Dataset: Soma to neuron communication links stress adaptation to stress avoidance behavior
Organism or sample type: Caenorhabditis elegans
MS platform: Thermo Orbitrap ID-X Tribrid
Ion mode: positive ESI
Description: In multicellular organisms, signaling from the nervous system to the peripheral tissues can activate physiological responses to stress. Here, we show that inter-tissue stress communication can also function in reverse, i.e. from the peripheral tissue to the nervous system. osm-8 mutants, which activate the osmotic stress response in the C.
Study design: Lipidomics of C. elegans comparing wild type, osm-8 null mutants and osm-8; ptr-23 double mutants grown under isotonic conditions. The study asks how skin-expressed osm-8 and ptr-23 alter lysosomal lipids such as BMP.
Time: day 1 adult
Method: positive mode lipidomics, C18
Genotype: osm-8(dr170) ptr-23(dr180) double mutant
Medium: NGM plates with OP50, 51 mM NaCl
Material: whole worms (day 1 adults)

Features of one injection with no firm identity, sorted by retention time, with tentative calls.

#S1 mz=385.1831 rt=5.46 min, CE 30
97.0645 | 100 C6H9O+
88.1118 | 86
109.0645 | 78 C7H9O+
123.0807 | 74 C8H11O+
131.9181 | 56
71.9014 | 53
Call: Best ion formula, uncertain: C17H30NaO8+. Another ion of the same compound would help confirm this. The spectrum may be mixed.

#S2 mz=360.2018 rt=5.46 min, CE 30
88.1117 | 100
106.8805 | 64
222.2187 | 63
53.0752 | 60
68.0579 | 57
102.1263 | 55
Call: Ion formula C17H30NO7+; adduct and structure open. Another ion of the same compound would help confirm this. The spectrum may be mixed.

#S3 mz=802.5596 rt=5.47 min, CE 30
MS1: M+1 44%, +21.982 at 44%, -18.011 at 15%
184.0734 | 100 C5H15NO4P+
86.0963 | 4
185.0765 | 2
124.9996 | 2
413.2663 | 2
714.4705 | 1
Call: Best ion formula, uncertain: C43H81NO10P+.

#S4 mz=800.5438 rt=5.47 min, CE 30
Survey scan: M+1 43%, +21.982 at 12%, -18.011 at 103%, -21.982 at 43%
184.0732 | 100 C5H15NO4P+
185.0767 | 8
86.0964 | 4
186.0772 | 2
123.1165 | 2
124.9998 | 2
202.1079 | 1
84.0804 | 1
184.1680 | 1
Call: Likely formula C43H78NO10P ([M+H]+, ion C43H79NO10P+). Likely class: Glycerophospholipids.

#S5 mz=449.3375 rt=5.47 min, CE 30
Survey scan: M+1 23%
59.0603 | 100 C2H7N2+
88.1120 | 13 C5H14N+
366.1698 | 8
314.3340 | 7
Call: Best ion formula, uncertain: C26H45N2O4+. This scan alone may not settle the call.

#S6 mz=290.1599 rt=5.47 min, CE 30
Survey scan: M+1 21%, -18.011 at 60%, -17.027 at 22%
169.0861 | 100 C9H13O3+
227.1283 | 43 C12H19O4+ (loss of CH5NO2)
274.6985 | 28
50.9643 | 23
273.2960 | 22
74.9277 | 21
Call: Ion formula C13H24NO6+; adduct and structure open. This scan alone may not settle the call.

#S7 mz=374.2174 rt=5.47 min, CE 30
88.1121 | 100 C5H14N+
169.0871 | 89
329.0354 | 60
99.0435 | 59 C5H7O2+
Call: Best ion formula, uncertain: C18H32NO7+. This scan alone may not settle the call. The spectrum may be mixed.

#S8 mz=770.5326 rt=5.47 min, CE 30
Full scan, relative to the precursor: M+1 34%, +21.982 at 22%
184.0731 | 100 C5H15NO4P+
770.5311 | 4 precursor
414.2689 | 4
185.0765 | 3
413.2657 | 2
126.9011 | 2
379.2834 | 2
587.4060 | 2
485.2230 | 2
Call: Likely formula C42H76NO9P ([M+H]+, ion C42H77NO9P+). Likely class: Glycerophospholipids.

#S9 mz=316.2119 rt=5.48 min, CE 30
88.1121 | 100 C5H14N+
103.9802 | 70
109.0646 | 67 C7H9O+
111.0437 | 67 C6H7O2+
245.1156 | 67
137.0951 | 66 C9H13O+
Call: Best ion formula, uncertain: C16H30NO5+. The spectrum may be mixed.

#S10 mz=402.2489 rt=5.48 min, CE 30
88.1122 | 100 C5H14N+
102.1276 | 47 C6H16N+
121.1015 | 46 C9H13+
95.0856 | 42 C7H11+
261.2812 | 40
Call: Best ion formula, uncertain: C20H36NO7+. Another ion of the same compound would help confirm this. The spectrum may be mixed.

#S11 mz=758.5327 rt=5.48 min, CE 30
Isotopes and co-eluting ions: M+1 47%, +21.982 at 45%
184.0730 | 100 C5H15NO4P+
758.5314 | 2 precursor
121.1005 | 2
617.4767 | 2
119.0857 | 2
137.8558 | 2
446.2039 | 2
223.7736 | 2
Call: Best ion formula, uncertain: C41H77NO9P+.

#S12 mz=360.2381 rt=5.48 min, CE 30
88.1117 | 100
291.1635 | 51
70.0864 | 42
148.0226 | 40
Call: Best ion formula, uncertain: C18H34NO6+. This scan alone may not settle the call. The spectrum may be mixed.

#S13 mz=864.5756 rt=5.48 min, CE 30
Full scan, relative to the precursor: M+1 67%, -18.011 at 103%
184.0732 | 100 C5H15NO4P+
124.9999 | 3
681.4819 | 3
185.0768 | 2
186.0789 | 1
317.9056 | 1
180.9360 | 1
Call: [M+H]+ of C48H82NO10P; a weak lead is CCCCCC=CCC(O)C=CC=CCC=CCCCC(=O)OC(COC(=O)CCCCCCCCCCc1oc(CCC)c(C)c1C)COP(=O)([O-])OCC[N+](C)(C)C or something close to it. Likely class: Glycerophospholipids.

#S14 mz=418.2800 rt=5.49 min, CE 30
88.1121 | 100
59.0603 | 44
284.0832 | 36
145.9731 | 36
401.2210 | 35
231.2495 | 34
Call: Best ion formula, uncertain: C21H40NO7+. This scan alone may not settle the call. Some main peaks are unassigned, so the spectrum may be mixed. The spectrum may be mixed.

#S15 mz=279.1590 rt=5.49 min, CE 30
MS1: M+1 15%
149.0233 | 100 C8H5O3+
57.0699 | 5 C4H9+
167.0341 | 3
107.8926 | 3
65.9501 | 3
Call: Likely formula C16H22O4 ([M+H]+, ion C16H23O4+). Likely class: Benzene and substituted derivatives.
Chance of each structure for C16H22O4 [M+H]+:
  Dibutyl phthalate, CCCCOC(=O)c1ccccc1C(=O)OCCCC 26%
  Diisobutyl phthalate, CC(C)COC(=O)c1ccccc1C(=O)OCC(C)C 9%
  Octyl hydrogen phthalate, CCCCCCCCOC(=O)c1ccccc1C(=O)O 7%
  something else 58%

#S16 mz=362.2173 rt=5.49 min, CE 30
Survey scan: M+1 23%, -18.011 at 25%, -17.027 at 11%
97.0646 | 100 C6H9O+
99.0440 | 96 C5H7O2+
169.0857 | 45 C9H13O3+
177.7899 | 36
Call: Best ion formula, uncertain: C17H32NO7+.
Chance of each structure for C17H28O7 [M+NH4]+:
  [6-oxo-6-(2-prop-2-enoyloxyethoxy)hexyl] 6-hydroxyhexanoate, C=CC(=O)OCCOC(=O)CCCCCOC(=O)CCCCCO 34%
  something else 66%

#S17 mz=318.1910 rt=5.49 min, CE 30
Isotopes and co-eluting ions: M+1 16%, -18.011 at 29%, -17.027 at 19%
99.0439 | 100 C5H7O2+
97.0646 | 63 C6H9O+
113.0602 | 50 C6H9O2+
115.0753 | 49 C6H11O2+
157.0864 | 38 C8H13O3+
55.0094 | 32
Call: Likely formula C15H24O6 ([M+NH4]+, ion C15H28NO6+).

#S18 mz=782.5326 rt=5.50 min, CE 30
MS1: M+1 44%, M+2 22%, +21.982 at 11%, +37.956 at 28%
184.0732 | 100 C5H15NO4P+
782.5320 | 4 precursor
185.0774 | 2
86.0964 | 2
124.9999 | 2
659.4703 | 2
214.9704 | 1
164.8087 | 1
421.3192 | 1
775.1730 | 1
518.7616 | 1
Call: Best ion formula, uncertain: C43H77NO9P+.

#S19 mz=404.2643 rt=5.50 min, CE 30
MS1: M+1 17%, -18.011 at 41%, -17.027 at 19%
88.1122 | 100 C5H14N+
123.0800 | 37 C8H11O+
113.0597 | 37 C6H9O2+
102.1282 | 36 C6H16N+
78.9751 | 32
Call: Best ion formula, uncertain: C20H38NO7+. This scan alone may not settle the call.

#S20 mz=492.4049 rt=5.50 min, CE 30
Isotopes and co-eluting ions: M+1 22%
102.1274 | 100 C6H16N+
88.1120 | 13 C5H14N+
345.0215 | 8
60.0806 | 8 C3H10N+
429.0626 | 8
53.0801 | 8
319.7029 | 7
169.8344 | 7
Call: Best ion formula, uncertain: C30H54NO4+. This scan alone may not settle the call.

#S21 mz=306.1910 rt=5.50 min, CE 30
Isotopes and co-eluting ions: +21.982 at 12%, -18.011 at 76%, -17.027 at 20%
113.0600 | 100 C6H9O2+
97.0644 | 68 C6H9O+
133.0173 | 57
101.9775 | 48
225.2548 | 47
Call: Best ion formula, uncertain: C14H28NO6+. This scan alone may not settle the call.

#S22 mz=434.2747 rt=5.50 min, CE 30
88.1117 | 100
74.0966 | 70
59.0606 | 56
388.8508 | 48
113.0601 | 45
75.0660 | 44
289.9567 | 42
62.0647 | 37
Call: Best ion formula, uncertain: C21H40NO8+. This scan alone may not settle the call. The spectrum may be mixed.

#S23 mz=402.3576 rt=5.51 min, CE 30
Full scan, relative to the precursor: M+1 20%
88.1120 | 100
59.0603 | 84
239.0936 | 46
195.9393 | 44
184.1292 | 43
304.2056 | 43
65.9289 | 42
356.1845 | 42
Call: Best ion formula, uncertain: C23H48NO4+. This scan alone may not settle the call. Some main peaks are unassigned, so the spectrum may be mixed.

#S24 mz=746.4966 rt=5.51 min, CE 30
184.0732 | 100 C5H15NO4P+
148.0038 | 9
531.1578 | 8
231.8957 | 8
144.9115 | 8
Call: Likely formula C39H72NO10P ([M+H]+, ion C39H73NO10P+). Likely class: Glycerophospholipids. The spectrum may be mixed.

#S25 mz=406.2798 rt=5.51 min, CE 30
97.0649 | 100 C6H9O+
88.1116 | 80 C5H14N+
102.1273 | 76 C6H16N+
169.0857 | 74 C9H13O3+
Call: Best ion formula, uncertain: C20H40NO7+. Another ion of the same compound would help confirm this. The spectrum may be mixed.
